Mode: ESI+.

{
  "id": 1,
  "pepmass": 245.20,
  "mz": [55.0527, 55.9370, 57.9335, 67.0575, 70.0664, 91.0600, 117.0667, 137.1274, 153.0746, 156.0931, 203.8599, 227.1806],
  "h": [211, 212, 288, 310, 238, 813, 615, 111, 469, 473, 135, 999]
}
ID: Reads as inorganic or metal-containing ion. A better scan would help confirm this. Eluted at 696 s.

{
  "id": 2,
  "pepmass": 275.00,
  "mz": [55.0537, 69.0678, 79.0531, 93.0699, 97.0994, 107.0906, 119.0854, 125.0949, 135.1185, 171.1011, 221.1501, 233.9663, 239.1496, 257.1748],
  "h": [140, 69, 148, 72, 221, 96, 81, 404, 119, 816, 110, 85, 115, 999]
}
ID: Formula: undetermined. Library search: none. Eluted at 697 s.

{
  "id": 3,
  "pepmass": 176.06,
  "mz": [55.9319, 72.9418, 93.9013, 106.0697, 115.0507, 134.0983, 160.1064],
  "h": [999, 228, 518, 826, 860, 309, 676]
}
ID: Reads as inorganic or metal-containing ion. A better scan would help confirm this. Eluted at 697 s.

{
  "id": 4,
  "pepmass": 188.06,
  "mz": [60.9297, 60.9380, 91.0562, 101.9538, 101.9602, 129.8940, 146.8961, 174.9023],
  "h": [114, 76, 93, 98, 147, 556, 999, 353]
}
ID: Reads as inorganic or metal-containing ion. Eluted at 697 s.

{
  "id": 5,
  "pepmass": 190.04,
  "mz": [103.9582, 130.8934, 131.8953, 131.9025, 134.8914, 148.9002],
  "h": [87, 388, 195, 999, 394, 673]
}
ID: Reads as inorganic or metal-containing ion. A better scan would help confirm this. Eluted at 697 s.

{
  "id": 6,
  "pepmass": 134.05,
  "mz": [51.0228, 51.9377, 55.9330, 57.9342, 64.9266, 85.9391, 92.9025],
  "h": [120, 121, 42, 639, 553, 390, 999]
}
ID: Reads as inorganic or metal-containing ion. A better scan would help confirm this. Eluted at 697 s.

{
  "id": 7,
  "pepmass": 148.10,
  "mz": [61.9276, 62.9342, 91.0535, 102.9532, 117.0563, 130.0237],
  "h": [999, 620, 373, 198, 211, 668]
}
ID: Reads as inorganic or metal-containing ion. A better scan would help confirm this. Eluted at 698 s.

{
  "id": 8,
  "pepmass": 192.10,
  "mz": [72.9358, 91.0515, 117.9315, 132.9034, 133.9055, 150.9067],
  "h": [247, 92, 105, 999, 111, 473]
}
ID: Reads as inorganic or metal-containing ion. Eluted at 698 s.

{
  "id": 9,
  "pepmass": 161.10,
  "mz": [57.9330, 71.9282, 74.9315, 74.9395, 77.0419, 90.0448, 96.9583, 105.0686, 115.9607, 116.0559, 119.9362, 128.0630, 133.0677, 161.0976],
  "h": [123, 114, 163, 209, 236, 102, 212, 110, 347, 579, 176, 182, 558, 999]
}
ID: Reads as inorganic or metal-containing ion. A better scan would help confirm this. Eluted at 698 s.

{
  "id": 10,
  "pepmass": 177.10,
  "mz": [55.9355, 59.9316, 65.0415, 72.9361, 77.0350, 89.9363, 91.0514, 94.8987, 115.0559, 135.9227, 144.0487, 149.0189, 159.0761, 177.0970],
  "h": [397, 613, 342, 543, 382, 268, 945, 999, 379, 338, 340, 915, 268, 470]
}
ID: Reads as inorganic or metal-containing ion. A better scan would help confirm this. Eluted at 698 s.

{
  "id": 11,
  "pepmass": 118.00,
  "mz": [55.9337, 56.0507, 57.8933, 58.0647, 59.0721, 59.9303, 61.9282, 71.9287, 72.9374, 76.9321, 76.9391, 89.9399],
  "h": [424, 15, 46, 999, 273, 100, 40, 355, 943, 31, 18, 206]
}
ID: Reads as inorganic or metal-containing ion. Eluted at 698 s.

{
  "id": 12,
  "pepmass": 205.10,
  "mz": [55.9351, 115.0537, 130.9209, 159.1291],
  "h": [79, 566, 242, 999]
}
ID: Reads as inorganic or metal-containing ion. A better scan would help confirm this. Eluted at 698 s.

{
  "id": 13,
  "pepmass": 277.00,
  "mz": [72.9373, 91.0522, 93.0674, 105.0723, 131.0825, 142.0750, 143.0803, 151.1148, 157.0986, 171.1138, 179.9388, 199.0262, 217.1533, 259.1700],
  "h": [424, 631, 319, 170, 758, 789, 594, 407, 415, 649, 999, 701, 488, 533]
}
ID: Reads as inorganic or metal-containing ion. A better scan would help confirm this. Eluted at 698 s.

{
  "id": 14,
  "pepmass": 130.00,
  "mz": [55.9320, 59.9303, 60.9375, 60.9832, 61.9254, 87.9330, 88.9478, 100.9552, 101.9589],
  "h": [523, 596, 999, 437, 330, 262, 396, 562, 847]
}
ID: Reads as inorganic or metal-containing ion. Eluted at 699 s.

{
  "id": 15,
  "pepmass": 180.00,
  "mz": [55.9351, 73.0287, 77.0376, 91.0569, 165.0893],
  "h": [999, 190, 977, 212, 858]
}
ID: Reads as inorganic or metal-containing ion. A better scan would help confirm this. Eluted at 699 s.

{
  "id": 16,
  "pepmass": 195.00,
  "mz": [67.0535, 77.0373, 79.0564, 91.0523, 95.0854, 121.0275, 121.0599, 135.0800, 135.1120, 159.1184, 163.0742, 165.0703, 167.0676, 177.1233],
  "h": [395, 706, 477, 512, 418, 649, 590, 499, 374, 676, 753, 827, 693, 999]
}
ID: Formula: undetermined. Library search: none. Eluted at 699 s.

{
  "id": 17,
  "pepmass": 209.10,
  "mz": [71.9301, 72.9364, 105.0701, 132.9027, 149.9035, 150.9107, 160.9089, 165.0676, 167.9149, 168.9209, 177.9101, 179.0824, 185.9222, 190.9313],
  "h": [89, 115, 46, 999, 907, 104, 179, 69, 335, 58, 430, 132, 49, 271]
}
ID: Reads as inorganic or metal-containing ion. Eluted at 699 s.

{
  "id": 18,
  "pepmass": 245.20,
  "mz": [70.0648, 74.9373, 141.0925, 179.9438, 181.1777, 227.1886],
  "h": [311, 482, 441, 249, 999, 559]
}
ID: Reads as inorganic or metal-containing ion. A better scan would help confirm this. Eluted at 699 s.

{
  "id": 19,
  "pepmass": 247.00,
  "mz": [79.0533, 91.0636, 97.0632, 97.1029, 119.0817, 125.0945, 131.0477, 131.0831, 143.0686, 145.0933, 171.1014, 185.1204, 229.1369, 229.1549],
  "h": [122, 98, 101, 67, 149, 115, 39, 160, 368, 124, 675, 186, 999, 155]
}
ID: Formula: undetermined. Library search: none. Eluted at 699 s.

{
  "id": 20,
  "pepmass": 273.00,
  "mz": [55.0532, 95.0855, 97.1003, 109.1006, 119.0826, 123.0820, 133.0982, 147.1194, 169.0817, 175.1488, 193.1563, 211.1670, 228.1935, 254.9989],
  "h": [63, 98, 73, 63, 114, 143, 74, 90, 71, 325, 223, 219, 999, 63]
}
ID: Formula: undetermined. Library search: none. Eluted at 699 s.

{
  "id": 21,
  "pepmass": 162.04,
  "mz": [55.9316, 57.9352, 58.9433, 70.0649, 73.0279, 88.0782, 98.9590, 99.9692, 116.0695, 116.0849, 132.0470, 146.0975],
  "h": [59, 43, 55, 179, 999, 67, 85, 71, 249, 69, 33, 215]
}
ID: Small ions: 73.0279 C3H5O2+. Formula: undetermined. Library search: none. Eluted at 700 s.

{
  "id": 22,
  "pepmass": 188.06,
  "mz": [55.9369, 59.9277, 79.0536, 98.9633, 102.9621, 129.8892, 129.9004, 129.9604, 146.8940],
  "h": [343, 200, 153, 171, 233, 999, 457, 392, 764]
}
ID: Reads as inorganic or metal-containing ion. Eluted at 700 s.

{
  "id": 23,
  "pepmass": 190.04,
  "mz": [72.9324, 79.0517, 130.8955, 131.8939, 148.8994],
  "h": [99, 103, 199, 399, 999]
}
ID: Reads as inorganic or metal-containing ion. A better scan would help confirm this. Eluted at 700 s.

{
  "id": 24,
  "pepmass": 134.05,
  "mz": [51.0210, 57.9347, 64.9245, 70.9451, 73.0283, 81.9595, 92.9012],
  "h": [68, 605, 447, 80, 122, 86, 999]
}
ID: Reads as inorganic or metal-containing ion. Eluted at 700 s.

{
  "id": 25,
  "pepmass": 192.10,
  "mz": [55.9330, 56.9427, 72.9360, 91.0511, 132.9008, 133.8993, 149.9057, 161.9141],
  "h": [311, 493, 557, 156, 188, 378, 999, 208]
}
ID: Reads as inorganic or metal-containing ion. A better scan would help confirm this. Eluted at 700 s.

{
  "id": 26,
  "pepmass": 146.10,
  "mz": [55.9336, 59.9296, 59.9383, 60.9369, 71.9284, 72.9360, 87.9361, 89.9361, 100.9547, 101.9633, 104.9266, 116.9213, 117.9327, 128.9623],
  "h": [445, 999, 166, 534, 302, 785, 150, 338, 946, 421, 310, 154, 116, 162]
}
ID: Reads as inorganic or metal-containing ion. Eluted at 700 s.

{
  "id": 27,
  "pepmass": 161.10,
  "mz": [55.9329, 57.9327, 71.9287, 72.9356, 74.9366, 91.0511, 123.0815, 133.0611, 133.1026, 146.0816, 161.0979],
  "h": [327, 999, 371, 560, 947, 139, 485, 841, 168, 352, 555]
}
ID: Reads as inorganic or metal-containing ion. A better scan would help confirm this. Eluted at 701 s.

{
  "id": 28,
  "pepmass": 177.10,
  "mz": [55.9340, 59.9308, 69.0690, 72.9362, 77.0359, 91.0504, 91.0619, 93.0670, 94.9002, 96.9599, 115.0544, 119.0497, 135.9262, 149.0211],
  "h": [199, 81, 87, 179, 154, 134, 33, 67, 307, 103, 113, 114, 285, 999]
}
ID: Reads as inorganic or metal-containing ion. A better scan would help confirm this. Eluted at 701 s.

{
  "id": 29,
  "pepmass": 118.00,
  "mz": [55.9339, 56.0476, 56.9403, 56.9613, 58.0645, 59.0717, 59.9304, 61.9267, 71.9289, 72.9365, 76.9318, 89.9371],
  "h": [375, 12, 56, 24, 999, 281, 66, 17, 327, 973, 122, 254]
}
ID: Reads as inorganic or metal-containing ion. Eluted at 701 s.

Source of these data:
Sample origin: Mus musculus
Instrument: ABI Sciex 5600 TripleTOF
Treatment: none (chow diet)
Material: serum
Genotype: wild type
This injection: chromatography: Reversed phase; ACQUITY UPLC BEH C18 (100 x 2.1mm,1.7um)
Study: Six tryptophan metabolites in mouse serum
